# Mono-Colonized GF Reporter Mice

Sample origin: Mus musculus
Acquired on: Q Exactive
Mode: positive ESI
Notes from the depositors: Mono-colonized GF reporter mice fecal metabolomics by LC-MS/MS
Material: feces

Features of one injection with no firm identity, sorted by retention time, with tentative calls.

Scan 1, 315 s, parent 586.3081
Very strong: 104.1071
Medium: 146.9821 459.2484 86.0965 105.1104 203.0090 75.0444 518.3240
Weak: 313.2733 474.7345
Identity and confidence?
Small ions: 104.1071 C5H14NO+, 86.0965 C5H12N+, 75.0444 C3H7O2+.

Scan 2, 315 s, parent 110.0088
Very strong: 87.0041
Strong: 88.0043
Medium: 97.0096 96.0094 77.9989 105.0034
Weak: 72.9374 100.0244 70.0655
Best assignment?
Likely magnesium adduct ion: MgC3H4NO2+. Confidence 0.94.

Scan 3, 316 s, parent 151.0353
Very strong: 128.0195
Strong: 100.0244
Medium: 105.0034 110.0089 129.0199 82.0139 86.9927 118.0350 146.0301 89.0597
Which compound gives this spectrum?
Likely magnesium adduct ion: MgC5H7N2O2+. Confidence 0.79.

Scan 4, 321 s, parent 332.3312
Very strong: 119.0857 [C9H11+]
Strong: 332.3310 [precursor]
Medium: 120.0892 212.2375 [C14H30N+] 58.0656 [C3H8N+]
Weak: 80.9480 128.9538
Annotation?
Likely dodecyl-[(4-ethylphenyl)methyl]-dimethylazanium, CCCCCCCCCCCC[N+](C)(C)Cc1ccc(CC)cc1 or a close isomer (C23H42N, [M]+). Confidence 0.71.
Ranked candidates for C23H42N [M]+: 71% dodecyl-[(4-ethylphenyl)methyl]-dimethylazanium, CCCCCCCCCCCC[N+](C)(C)Cc1ccc(CC)cc1 | 29% not listed

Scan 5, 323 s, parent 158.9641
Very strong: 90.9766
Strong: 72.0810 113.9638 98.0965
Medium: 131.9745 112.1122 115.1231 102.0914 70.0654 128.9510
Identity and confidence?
No annotation.

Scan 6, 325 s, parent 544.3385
Very strong: 104.1070 [C5H14NO+]
Medium: 485.2641 [C23H43NaO7P+] 146.9822 [C2H5NaO4P+] 86.0967 [C5H12N+] 341.2075 90.9768 91.8904
Weak: 105.1107 91.8880 430.2719 [C22H41NO5P+]
What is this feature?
A weak lead: LPC 18:1, C26H52NO7P, [M+Na]+. Confidence 0.65.

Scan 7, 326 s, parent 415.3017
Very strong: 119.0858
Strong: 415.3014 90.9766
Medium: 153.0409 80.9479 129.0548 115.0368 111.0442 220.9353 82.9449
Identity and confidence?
Small ions: 129.0548 C6H9O3+, 119.0858 C9H11+, 111.0442 C6H7O2+.

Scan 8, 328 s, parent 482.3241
Very strong: 58.0656 [C3H8N+]
Strong: 327.2890 [C20H39O3+] 86.0601 [C4H8NO+] 104.1070 [C5H14NO+]
Medium: 90.9766 91.8886 328.2919 57.0704 [C4H9+]
Weak: 430.2326 95.0856 [C7H11+]
What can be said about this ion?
Best ion formula, uncertain: C23H49NO7P+. This ion alone may not settle the call. Confidence 0.69.

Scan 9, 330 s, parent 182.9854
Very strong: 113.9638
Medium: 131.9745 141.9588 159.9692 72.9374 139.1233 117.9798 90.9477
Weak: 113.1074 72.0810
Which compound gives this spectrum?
Likely inorganic or metal-containing ion. Confidence 0.80.

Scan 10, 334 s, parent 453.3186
Very strong: 453.3187 [precursor]
Strong: 115.0368 [C3H8NaO3+]
Medium: 155.0106 361.2717 [C21H38NaO3+]
Weak: 98.9842 362.2745 90.9766 91.8883 89.0597
What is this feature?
Ion C24H46NaO6+, likely [M+Na]+ of C24H46O6; structure open. Confidence 0.80.

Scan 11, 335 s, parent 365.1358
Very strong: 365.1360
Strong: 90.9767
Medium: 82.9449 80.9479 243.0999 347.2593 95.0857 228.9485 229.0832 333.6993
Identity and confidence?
Best ion formula, uncertain: C20H22NaO5+. This scan alone may not settle the call.

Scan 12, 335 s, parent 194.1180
Very strong: 194.1181 [precursor] 135.1171 [C10H15+]
Strong: 135.0444 [C8H7O2+] 89.0597 113.9639
Medium: 149.0600 [C9H9O2+] 58.0656 [C3H8N+] 149.9618 130.0172 172.9779
What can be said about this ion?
Best ion formula, uncertain: C11H16NO2+. This scan alone may not settle the call. Confidence 0.78.
Ranked candidates: 24% (3-carboxyphenyl)methyl-trimethylazanium, C[N+](C)(C)Cc1cccc(C(=O)O)c1 as [M]+ | 13% (4-carboxyphenyl)methyl-trimethylazanium, C[N+](C)(C)Cc1ccc(C(=O)O)cc1 as [M]+ | 5% 1,3-Benzodioxolylbutanamine, CCC(N)Cc1ccc2c(c1)OCO2 as [M+H]+ | 58% not listed

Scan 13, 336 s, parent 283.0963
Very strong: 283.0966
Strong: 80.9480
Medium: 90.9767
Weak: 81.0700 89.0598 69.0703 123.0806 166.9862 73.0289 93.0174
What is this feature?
Best ion formula, uncertain: C17H15O4+. This scan alone may not settle the call.

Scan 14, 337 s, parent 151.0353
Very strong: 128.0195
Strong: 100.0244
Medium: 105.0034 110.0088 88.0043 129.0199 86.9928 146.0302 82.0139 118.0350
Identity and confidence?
Likely magnesium adduct ion: MgC5H7N2O2+. Confidence 0.79.

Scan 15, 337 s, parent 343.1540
Very strong: 163.0754 [C10H11O2+] 105.0336 [C7H5O+]
Medium: 164.0786 80.9480
Weak: 90.9767 89.0597 106.0369
Annotation?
[M+H]+ of C20H22O5; best candidate, uncertain: Di(propylene glycol) dibenzoate, CC(COCC(C)OC(=O)c1ccccc1)OC(=O)c1ccccc1. Confidence 0.60.
Ranked candidates for C20H22O5 [M+H]+: 60% Di(propylene glycol) dibenzoate, CC(COCC(C)OC(=O)c1ccccc1)OC(=O)c1ccccc1 | 11% 2-(2-benzoyloxypropoxy)propyl benzoate, CC(COC(=O)c1ccccc1)OCC(C)OC(=O)c1ccccc1 | 10% 3-(3-benzoyloxypropoxy)propyl benzoate, O=C(OCCCOCCCOC(=O)c1ccccc1)c1ccccc1 | 9% 2-(1-benzoyloxypropan-2-yloxy)propyl benzoate, CC(COC(=O)c1ccccc1)OC(C)COC(=O)c1ccccc1 | 10% not listed

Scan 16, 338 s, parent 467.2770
Very strong: 313.2739 [C19H37O3+]
Strong: 155.0104 [C3H8O5P+] 57.0704 [C4H9+]
Medium: 95.0856 [C7H11+] 98.9843 [H4O4P+] 314.2768 71.0858 [C5H11+] 343.2220 81.0700 [C6H9+] 85.1012 [C6H13+]
Which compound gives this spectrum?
Best ion formula, uncertain: C22H44O8P+. Confidence 0.68.

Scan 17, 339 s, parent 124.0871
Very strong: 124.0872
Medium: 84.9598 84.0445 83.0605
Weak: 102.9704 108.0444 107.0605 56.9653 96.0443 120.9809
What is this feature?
Best ion formula, uncertain: C6H10N3+. The call may need more than this one scan.

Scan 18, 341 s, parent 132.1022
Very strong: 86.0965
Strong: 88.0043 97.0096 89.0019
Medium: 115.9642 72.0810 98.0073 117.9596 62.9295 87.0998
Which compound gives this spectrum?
Ion C6H14NO2+, likely [M+H]+ of C6H13NO2; structure open. Much of the strong signal is not assigned to this ion.

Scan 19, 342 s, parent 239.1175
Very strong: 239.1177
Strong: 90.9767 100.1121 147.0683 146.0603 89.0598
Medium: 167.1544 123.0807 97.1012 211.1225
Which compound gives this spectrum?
Best ion formula, uncertain: C15H15N2O+. The call may need more than this one scan.

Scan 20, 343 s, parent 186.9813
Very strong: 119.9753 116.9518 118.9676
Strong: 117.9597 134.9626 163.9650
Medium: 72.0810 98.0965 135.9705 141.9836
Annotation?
Likely inorganic or metal-containing ion. Confidence 0.80.

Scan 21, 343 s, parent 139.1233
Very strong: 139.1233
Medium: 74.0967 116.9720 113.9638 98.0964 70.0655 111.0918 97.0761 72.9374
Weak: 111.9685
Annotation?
Best ion formula, uncertain: C8H15N2+. The call may need more than this one scan.

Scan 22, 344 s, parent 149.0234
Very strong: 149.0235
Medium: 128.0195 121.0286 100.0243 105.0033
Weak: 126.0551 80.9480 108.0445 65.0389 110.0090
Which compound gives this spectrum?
Composition C8H5O3+; not identified further. This scan alone may not settle the call.

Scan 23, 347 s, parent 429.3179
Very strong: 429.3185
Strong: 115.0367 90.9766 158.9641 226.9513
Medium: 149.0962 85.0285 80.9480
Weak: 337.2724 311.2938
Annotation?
Best ion formula, uncertain: C22H46NaO6+. This ion alone may not settle the call.

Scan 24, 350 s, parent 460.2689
Very strong: 119.0857 [C9H11+]
Strong: 135.0807 [C9H11O+]
Medium: 151.0755 [C9H11O2+] 107.0857 [C8H11+] 206.8525 120.0892 310.3563
Weak: 191.1069 [C12H15O2+] 227.9161 169.0262
Which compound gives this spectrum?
Best ion formula, uncertain: C26H38NO6+. This scan alone may not settle the call. Confidence 0.80.

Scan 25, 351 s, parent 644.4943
Very strong: 89.0597 [C4H9O2+]
Strong: 133.0862 [C6H13O3+]
Medium: 177.1125 [C8H17O4+] 226.9514 402.8721 640.7632 324.8282 276.9647 350.0589 207.1063
What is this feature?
Tentatively CCCCCCCCCCCCOCCOCCOCCOCCOCCOCCOCCOCCOCCOCCO or a related isomer (C32H66O11, [M+NH4]+). Confidence 0.63.
Ranked candidates for C32H66O11 [M+NH4]+: 63% CCCCCCCCCCCCOCCOCCOCCOCCOCCOCCOCCOCCOCCOCCO | 37% not listed

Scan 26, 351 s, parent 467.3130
Very strong: 155.0105 [C3H8O5P+]
Strong: 467.3134 [precursor] 98.9842 [H4O4P+]
Medium: 229.0476 [C6H14O7P+] 173.0214 [C3H10O6P+] 341.2061 83.0856 [C6H11+] 91.8903 317.2452 71.0857 [C5H11+]
Best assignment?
A weak lead: LPA 20:0, C23H47O7P, [M+H]+. Confidence 0.56.

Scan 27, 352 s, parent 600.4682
Very strong: 89.0598 [C4H9O2+] 133.0862 [C6H13O3+]
Medium: 177.1126 [C8H17O4+] 87.0441 [C4H7O2+] 90.0631 415.2547 [C18H39O10+]
Weak: 91.8899
Identity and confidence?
Likely Polidocanol, CCCCCCCCCCCCOCCOCCOCCOCCOCCOCCOCCOCCOCCO or a close isomer (C30H62O10, [M+NH4]+). Confidence 0.84.
Ranked candidates for C30H62O10 [M+NH4]+: 84% Polidocanol, CCCCCCCCCCCCOCCOCCOCCOCCOCCOCCOCCOCCOCCO | 16% not listed

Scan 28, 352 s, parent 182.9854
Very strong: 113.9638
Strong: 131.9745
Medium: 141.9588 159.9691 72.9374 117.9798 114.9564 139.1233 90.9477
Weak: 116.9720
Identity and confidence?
Likely inorganic or metal-containing ion. Confidence 0.80.

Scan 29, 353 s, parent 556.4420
Very strong: 89.0597 [C4H9O2+]
Strong: 133.0862 [C6H13O3+]
Medium: 371.2281 [C16H35O9+] 177.1125 [C8H17O4+]
Weak: 198.9750 90.9765 87.0442
What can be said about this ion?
Likely Octaethylene glycol monododecyl ether, CCCCCCCCCCCCOCCOCCOCCOCCOCCOCCOCCOCCO or a close isomer (C28H58O9, [M+NH4]+). Confidence 0.73.
Ranked candidates for C28H58O9 [M+NH4]+: 73% Octaethylene glycol monododecyl ether, CCCCCCCCCCCCOCCOCCOCCOCCOCCOCCOCCOCCO | 27% not listed

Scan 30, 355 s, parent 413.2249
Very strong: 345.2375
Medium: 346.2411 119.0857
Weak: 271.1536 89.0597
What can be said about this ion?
Small ions: 119.0857 C9H11+. Tentative formulas, best first: C24H33N2O2S+ (75% of fragment height).
